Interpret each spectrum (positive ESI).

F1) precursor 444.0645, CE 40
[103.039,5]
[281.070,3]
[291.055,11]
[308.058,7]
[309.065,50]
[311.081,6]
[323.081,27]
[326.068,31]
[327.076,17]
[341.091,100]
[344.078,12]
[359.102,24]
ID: Low-mass fragments fit 103.039 C4H7O3+.

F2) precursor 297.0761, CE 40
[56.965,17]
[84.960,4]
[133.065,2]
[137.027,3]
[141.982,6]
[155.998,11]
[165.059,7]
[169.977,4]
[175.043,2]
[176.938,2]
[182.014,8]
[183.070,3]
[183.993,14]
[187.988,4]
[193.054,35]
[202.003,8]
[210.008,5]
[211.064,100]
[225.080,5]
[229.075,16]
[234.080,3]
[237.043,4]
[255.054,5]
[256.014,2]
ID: Reads as metal adduct ion.

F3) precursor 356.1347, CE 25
[85.029,4]
[91.054,41] "C7H7+"
[119.086,100] "C9H11+"
[131.034,2]
[180.102,54] "C10H14NO2+ (loss of C6H8O6)"
[191.070,13] "C11H11O3+ (loss of C5H11NO5)"
[252.056,4]
[270.067,3]
[309.901,5]
ID: Ion C16H22NO8+, likely [M+H]+ of C16H21NO8; structure open.
Structure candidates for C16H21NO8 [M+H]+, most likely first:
  CC(Cc1ccccc1)NC(=O)OC1OC(C(=O)O)C(O)C(O)C1O (in silico): 11%
  something else: 89%

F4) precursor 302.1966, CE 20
[60.081,2] "C3H10N+"
[83.086,1] "C6H11+"
[97.101,2] "C7H13+"
[101.023,1] "C4H5O3+"
[102.091,1] "C5H12NO+"
[116.071,1] "C5H10NO2+ (loss of C10H18O3)"
[125.096,2] "C8H13O+ (loss of C7H15NO4)"
[126.022,1]
[131.049,1] "C9H7O+ (loss of C6H21NO4)"
[132.102,3] "C6H14NO2+ (loss of C9H14O3)"
[144.081,1] "C10H10N+ (loss of C5H18O5)"
[149.133,1] "C11H17+ (loss of C4H11NO5)"
[177.128,1] "C12H17O+ (loss of C3H11NO4)"
[178.107,1] "C7H16NO4+ (loss of C8H12O)"
[239.118,2]
[243.123,4] "C12H19O5+ (loss of C3H9N)"
[258.068,1]
[260.040,2]
[261.091,4]
[262.039,1]
[279.034,1]
[279.074,1]
[279.102,5]
[284.140,2]
[302.197,100] "C15H28NO5+ (precursor)"
ID: Ion formula probably C15H28NO5+. This scan alone may not settle the call.

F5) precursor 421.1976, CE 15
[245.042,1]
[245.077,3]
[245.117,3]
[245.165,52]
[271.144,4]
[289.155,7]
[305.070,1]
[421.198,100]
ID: Precursor loses C5H8O4 to 289.155, C6H8O6 to 245.165. Formula candidates: C21H29N2O7+, score 0.73. The first would be C21H28N2O7 as [M+H]+. Under C21H29N2O7+: main product ions: 289.155 C16H21N2O3+, 271.144 C16H19N2O2+, 245.165 C15H21N2O+, 245.117 C15H17O3+, 245.077 C9H13N2O6+.

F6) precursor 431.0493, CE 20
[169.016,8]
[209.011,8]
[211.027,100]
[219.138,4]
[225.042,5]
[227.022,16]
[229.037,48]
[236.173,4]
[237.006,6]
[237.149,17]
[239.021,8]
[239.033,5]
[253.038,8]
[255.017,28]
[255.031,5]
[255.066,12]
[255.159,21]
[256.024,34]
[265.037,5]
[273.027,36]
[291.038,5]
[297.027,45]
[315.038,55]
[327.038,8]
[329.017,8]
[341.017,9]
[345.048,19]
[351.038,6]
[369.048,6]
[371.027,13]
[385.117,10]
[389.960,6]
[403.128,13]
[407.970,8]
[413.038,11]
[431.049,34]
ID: Precursor loses H2O to 413.038, C2H4O2 to 371.027, C6H8O6 to 255.017. Formula candidates: C15H16N2O11P+, score 0.21.

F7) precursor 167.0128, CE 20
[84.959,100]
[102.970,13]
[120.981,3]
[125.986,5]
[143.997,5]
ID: Reads as calcium adduct ion (CaC5H7N2O2+).

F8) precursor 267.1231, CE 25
[134.096,4]
[137.060,3]
[151.075,3]
[175.076,6] "C11H11O2+ (loss of C3H8O3)"
[191.070,2]
[192.074,9]
[197.081,100] "C10H13O4+ (loss of C4H6O)"
[207.102,8] "C12H15O3+ (loss of C2H4O2)"
[225.127,3]
[226.019,4]
[235.096,5] "C13H15O4+ (loss of CH4O)"
[239.050,5]
[267.120,3] "C14H19O5+ (precursor)"
ID: [M+H]+ of C14H18O5; best candidate, uncertain: COC1=C(OC)C(=O)C(CCC(C)C=O)=C(C)C1=O.
Structure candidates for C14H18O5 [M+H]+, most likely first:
  COC1=C(OC)C(=O)C(CCC(C)C=O)=C(C)C1=O: 61%
  something else: 39%

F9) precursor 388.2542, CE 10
[133.085,2]
[177.111,2]
[212.127,3]
[213.111,2]
[314.065,7]
[329.090,2]
[347.080,4]
[347.817,4]
[365.090,4]
[365.828,8]
[371.227,100] "C16H35O9+ (loss of NH3)"
[372.231,10]
[388.253,56] "C16H38NO9+ (precursor)"
ID: [M+NH4]+ of C16H34O9, probably Octaethylene glycol, OCCOCCOCCOCCOCCOCCOCCOCCO. This scan alone may not settle the call.
Structure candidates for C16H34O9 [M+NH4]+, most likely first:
  Octaethylene glycol, OCCOCCOCCOCCOCCOCCOCCOCCO: 74%
  something else: 26%

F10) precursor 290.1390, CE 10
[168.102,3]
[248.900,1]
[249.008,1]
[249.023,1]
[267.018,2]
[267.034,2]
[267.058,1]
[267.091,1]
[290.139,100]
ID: Ion C16H20NO4+, likely [M+H]+ of C16H19NO4; structure open.

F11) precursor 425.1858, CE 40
[126.091,2]
[131.049,3]
[133.101,2]
[181.097,14] "C9H13N2O2+"
[182.092,2]
[195.059,8] "C9H11N2OS+"
[213.070,99]
[219.059,3]
[237.070,5] "C11H13N2O2S+ (loss of C8H16N2O3)"
[249.108,3]
[265.064,14] "C12H13N2O3S+ (loss of C7H16N2O2)"
[283.075,100] "C12H15N2O4S+ (loss of C7H14N2O)"
[295.112,9] "C14H19N2O3S+ (loss of C5H10N2O2)"
[300.102,28] "C12H18N3O4S+ (loss of C7H11NO)"
ID: Ion C19H29N4O5S+, likely [M+H]+ of C19H28N4O5S; structure open.

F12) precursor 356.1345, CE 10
[119.086,10] "C9H11+"
[180.102,100] "C10H14NO2+ (loss of C6H8O6)"
[191.070,6] "C11H11O3+ (loss of C5H11NO5)"
[296.046,4]
[332.918,3]
[356.137,8] "C16H22NO8+ (precursor)"
ID: Ion C16H22NO8+, likely [M+H]+ of C16H21NO8; structure open.

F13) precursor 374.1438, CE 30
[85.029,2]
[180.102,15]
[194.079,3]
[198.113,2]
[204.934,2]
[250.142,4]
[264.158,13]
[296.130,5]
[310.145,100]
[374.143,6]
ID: Ion formula probably C16H24NO9+. This ion alone may not settle the call. Much of the strong signal is not assigned to this ion.

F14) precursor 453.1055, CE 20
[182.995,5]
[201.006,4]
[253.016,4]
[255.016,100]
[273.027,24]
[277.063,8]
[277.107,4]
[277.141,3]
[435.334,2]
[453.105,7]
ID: Formula candidates: C16H22N4NaO8S+, score 0.13.

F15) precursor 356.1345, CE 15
[91.054,7] "C7H7+"
[119.086,28] "C9H11+"
[180.102,100] "C10H14NO2+ (loss of C6H8O6)"
[191.070,6] "C11H11O3+ (loss of C5H11NO5)"
[252.056,2]
[270.067,3]
[296.046,4]
[356.139,2]
ID: Ion C16H22NO8+, likely [M+H]+ of C16H21NO8; structure open.
Structure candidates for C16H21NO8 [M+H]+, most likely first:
  CC(Cc1ccccc1)NC(=O)OC1OC(C(=O)O)C(O)C(O)C1O (in silico): 11%
  something else: 89%

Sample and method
Source given for the study: Homo sapiens
Project: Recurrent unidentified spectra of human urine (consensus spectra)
